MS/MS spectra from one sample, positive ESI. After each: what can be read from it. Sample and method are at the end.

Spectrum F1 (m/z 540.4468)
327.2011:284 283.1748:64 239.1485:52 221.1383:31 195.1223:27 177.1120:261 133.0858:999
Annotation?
Tentatively CCCCCCCCCCCCCCOCCOCCOCCOCCOCCOCCOCCO or a related isomer (C28H58O8, [M+NH4]+). Class: Organooxygen compounds. RT = 22.2 min.
Ranked candidates for C28H58O8 [M+NH4]+: CCCCCCCCCCCCCCOCCOCCOCCOCCOCCOCCOCCO, p=0.51; CCCCCCCCCCCCC(C)OCCOCCOCCOCCOCCOCCOCCO (in silico), p=0.03; none of these, p=0.46
Assigned peaks: 239.1485 C10H23O6+; 283.1748 C12H27O7+; 327.2011 C14H31O8+

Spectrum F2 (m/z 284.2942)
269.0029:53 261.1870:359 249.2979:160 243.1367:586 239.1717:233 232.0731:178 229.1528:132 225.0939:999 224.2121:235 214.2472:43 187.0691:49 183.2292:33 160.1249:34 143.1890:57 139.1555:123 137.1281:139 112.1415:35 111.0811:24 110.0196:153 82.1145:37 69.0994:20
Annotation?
Best ion formula, uncertain: C18H38NO+. Much of the strong signal is not assigned to this ion. RT = 21.9 min

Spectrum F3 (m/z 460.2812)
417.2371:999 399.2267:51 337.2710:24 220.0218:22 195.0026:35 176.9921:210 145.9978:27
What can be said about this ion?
A weak lead: LPE O-16:1, C21H44NO6P, [M+Na]+. RT = 21.7 min.
Assigned peaks: 176.9921 C3H7NaO5P+; 399.2267 C19H37NaO5P+ loss of C2H7NO; 417.2371 C19H39NaO6P+ loss of C2H5N

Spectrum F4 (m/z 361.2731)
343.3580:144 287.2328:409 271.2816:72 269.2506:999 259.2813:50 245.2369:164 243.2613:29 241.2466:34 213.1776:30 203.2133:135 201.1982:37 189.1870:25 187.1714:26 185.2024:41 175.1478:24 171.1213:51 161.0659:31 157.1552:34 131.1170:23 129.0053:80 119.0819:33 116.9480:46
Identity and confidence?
Best ion formula, uncertain: C23H37O3+. A better scan would help confirm this. Much of the strong signal is not assigned to this ion. RT = 21.4 min

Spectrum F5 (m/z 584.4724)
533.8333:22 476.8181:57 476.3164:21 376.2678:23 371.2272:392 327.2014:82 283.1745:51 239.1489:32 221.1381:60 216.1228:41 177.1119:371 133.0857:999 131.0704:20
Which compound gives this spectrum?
Best ion formula, uncertain: C30H66NO9+. Class: Organooxygen compounds. RT = 21.8 min.
Ranked candidates for C30H62O9 [M+NH4]+: CCCCCCCCCCCCCCOCCOCCOCCOCCOCCOCCOCCOCCO, p=0.47; none of these, p=0.53
Assigned peaks: 133.0857 C6H13O3+; 177.1119 C8H17O4+; 216.1228 C10H18NO4+; 221.1381 C10H21O5+; 283.1745 C12H27O7+; 327.2014 C14H31O8+; 371.2272 C16H35O9+

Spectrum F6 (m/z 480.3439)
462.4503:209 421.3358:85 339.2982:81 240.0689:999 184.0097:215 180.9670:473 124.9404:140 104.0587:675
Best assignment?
Ion formula C24H51NO6P+; adduct and structure open. A better scan would help confirm this. RT = 21.3 min

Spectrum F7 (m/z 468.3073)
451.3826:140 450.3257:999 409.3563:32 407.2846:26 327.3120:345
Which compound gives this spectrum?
Best ion formula, uncertain: C22H47NO7P+. Much of the strong signal is not assigned to this ion. RT = 22.0 min

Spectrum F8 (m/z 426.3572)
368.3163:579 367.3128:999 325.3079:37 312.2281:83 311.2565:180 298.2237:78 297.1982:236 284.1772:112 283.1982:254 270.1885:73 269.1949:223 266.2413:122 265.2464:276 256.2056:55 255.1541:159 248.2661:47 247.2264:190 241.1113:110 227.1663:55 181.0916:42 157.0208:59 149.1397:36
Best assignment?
Best ion formula, uncertain: C25H48NO4+. Much of the strong signal is not assigned to this ion. RT = 21.3 min

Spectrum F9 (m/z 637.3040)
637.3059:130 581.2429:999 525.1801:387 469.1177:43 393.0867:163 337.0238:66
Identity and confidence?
Neutral losses: C4H8 to 581.2429. Ranked ion formulas (unconfirmed): C29H49O15+ (92% of fragment height). If right, neutral C29H48O15, [M+H]+. If C29H49O15+: main product ions: 581.2429 C25H41O15+, 525.1801 C21H33O15+, 469.1177 C17H25O15+, 393.0867 C11H21O15+, 337.0238 C7H13O15+. RT = 22.6 min

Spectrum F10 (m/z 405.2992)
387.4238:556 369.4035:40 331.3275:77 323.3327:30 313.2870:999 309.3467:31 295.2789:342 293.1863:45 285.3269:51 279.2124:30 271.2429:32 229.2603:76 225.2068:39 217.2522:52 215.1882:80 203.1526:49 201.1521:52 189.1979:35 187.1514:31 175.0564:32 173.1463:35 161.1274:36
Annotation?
Best ion formula, uncertain: C25H41O4+. RT = 22.1 min.
Assigned peaks: 313.2870 C23H37+ loss of C2H4O4

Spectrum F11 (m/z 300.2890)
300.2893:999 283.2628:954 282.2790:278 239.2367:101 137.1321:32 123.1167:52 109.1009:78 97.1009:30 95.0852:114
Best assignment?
Likely Palmitoylethanolamide, CCCCCCCCCCCCCCCC(=O)NCCO or a close isomer (C18H37NO2, [M+H]+). Class: Organonitrogen compounds. RT = 22.4 min.
Ranked candidates for C18H37NO2 [M+H]+: Palmitoylethanolamide, CCCCCCCCCCCCCCCC(=O)NCCO, p=0.75; 2-aminoethyl hexadecanoate, CCCCCCCCCCCCCCCC(=O)OCCN, p=0.04; none of these, p=0.21
Assigned peaks: 95.0852 C7H11+; 109.1009 C8H13+; 123.1167 C9H15+; 239.2367 C16H31O+ loss of C2H7NO; 282.2790 C18H36NO+ loss of H2O; 283.2628 C18H35O2+ loss of NH3; 300.2893 precursor

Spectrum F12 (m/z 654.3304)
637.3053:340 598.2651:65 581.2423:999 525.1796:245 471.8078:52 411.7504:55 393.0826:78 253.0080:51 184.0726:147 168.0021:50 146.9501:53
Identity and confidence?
Best ion formula, uncertain: C33H54NO8P2+. RT = 22.7 min.
Ranked candidates for C33H50O8P2 [M+NH4]+: CC(C)(C)c1ccc(OP2(=O)OCC3(CO2)COP(=O)(Oc2ccc(C(C)(C)C)cc2C(C)(C)C)OC3)c(C(C)(C)C)c1, p=0.33; none of these, p=0.67
Assigned peaks: 184.0726 C5H15NO4P+; 525.1796 C25H35O8P2+; 581.2423 C29H43O8P2+ loss of C4H11N; 637.3053 C33H51O8P2+ loss of NH3

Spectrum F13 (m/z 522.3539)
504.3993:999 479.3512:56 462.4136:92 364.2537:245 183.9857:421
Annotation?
Ion formula C26H53NO7P+; adduct and structure open. A better scan would help confirm this. Much of the strong signal is not assigned to this ion. RT = 21.9 min

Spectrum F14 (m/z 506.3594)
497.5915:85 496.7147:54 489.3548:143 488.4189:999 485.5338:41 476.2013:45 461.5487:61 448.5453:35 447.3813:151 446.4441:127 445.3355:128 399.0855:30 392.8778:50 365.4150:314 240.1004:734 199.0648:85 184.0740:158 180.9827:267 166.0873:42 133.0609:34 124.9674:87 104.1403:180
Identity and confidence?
Best ion formula, uncertain: C26H53NO6P+. RT = 21.8 min

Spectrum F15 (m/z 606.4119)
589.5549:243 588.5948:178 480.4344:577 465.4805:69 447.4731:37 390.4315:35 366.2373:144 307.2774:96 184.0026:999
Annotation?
Best ion formula, uncertain: C31H61NO8P+. A better scan would help confirm this. RT = 22.2 min

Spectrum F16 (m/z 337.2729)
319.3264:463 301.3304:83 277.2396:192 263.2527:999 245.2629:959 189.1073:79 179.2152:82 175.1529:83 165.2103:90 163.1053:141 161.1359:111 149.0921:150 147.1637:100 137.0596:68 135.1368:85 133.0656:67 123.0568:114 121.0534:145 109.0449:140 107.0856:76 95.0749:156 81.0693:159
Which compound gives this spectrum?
Best ion formula, uncertain: C21H37O3+. Much of the strong signal is not assigned to this ion. RT = 21.5 min

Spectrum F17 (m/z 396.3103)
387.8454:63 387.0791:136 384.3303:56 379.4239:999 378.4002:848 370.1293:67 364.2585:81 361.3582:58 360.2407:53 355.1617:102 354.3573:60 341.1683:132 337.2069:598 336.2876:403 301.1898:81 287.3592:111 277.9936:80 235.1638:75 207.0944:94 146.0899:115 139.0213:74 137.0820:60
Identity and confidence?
Best ion formula, uncertain: C23H42NO4+. Much of the strong signal is not assigned to this ion. RT = 21.3 min

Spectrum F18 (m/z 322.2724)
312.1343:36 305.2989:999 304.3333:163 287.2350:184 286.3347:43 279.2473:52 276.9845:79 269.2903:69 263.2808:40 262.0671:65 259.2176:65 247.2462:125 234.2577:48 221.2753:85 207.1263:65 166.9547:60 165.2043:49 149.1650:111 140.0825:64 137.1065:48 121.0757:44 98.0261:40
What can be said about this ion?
Best ion formula, uncertain: C20H36NO2+. Much of the strong signal is not assigned to this ion. RT = 22.4 min

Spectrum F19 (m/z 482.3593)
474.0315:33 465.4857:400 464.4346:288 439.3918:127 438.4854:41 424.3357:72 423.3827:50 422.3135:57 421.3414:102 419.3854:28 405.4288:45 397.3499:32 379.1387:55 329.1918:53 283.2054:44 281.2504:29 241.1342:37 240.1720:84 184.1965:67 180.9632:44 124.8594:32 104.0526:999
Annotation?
Ion formula C24H53NO6P+; adduct and structure open. A better scan would help confirm this. Much of the strong signal is not assigned to this ion. RT = 22.4 min

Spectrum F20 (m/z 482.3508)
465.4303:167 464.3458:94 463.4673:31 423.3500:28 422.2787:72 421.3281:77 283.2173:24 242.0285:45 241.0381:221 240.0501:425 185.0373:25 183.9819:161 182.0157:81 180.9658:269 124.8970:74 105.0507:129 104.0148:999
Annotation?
Best ion formula, uncertain: C24H51NO6P+. The selected precursor is its M+2 isotope peak. RT = 21.3 min

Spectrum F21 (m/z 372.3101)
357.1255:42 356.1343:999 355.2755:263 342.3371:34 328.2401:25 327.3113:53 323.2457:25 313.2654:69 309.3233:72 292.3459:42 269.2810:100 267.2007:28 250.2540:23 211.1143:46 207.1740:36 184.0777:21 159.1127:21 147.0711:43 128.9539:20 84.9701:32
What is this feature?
Best ion formula, uncertain: C21H42NO4+. Much of the strong signal is not assigned to this ion. RT = 21.6 min

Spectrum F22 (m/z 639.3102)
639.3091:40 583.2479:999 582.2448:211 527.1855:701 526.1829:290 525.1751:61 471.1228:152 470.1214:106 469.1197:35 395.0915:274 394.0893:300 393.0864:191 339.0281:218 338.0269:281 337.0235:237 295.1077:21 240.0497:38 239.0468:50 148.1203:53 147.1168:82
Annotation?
Neutral losses: C4H8 to 583.2479. Small ions: 147.1168 C11H15+. RT = 22.7 min

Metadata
Sample origin: Papio anubis
MS platform: LTQ Orbitrap Velos (Thermo Scientific)
Study design: Study of how moderate maternal nutrient restriction causing intrauterine growth restriction affects fetal baboon cardiac tissue. Lipidomics of fetal heart tissue was done, with fetuses from control-fed or 70% diet-restricted mothers.
This injection: material: fetal cardiac tissue
Study: MetaboLights MTBLS426 - GNPS Sexual dimorphism in the fetal cardiac response to maternal nutrient restriction.
